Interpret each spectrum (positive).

add_spectrum(spectrumId="F1", precursorMz=413.1938, peaks=[(413.198, 58, "precursor"), (395.238, 22), (395.187, 10, "C24H27O5+ (H2O lost)"), (279.123, 64, "C15H19O5+ (C9H10O lost)"), (263.130, 23), (133.066, 100, "C9H9O+"), (119.090, 4), (111.045, 4, "C6H7O2+"), (69.035, 5, "C4H5O+")])
ID: Likely formula C24H28O6 ([M+H]+, ion C24H29O6+). Estimated probability 0.89. tR 0.8 min.

add_spectrum(spectrumId="F2", precursorMz=482.3796, peaks=[(482.380, 21, "precursor"), (465.359, 80, "C28H49O5+ (NH3 lost)"), (465.184, 25), (447.350, 87, "C28H47O4+ (H2O + NH3 lost)"), (429.336, 86, "C28H45O3+ (2 H2O + NH3 lost)"), (422.228, 100), (422.158, 17), (411.327, 46, "C28H43O2+ (H9NO3 lost)"), (387.325, 33, "C26H43O2+ (C2H9NO3 lost)"), (283.175, 23)])
ID: Ion formula probably C28H52NO5+. This scan alone may not settle the call. Estimated probability 0.73. tR 0.8 min.

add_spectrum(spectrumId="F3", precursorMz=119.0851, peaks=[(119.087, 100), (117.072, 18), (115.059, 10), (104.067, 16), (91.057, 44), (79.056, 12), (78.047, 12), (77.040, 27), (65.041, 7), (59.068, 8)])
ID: Ion formula probably C9H11+. Possibly formed in the source. tR 0.8 min.

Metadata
Organism: Homo sapiens
Time: visit 1
Material: plasma
Clinical group: metabolic syndrome
Study: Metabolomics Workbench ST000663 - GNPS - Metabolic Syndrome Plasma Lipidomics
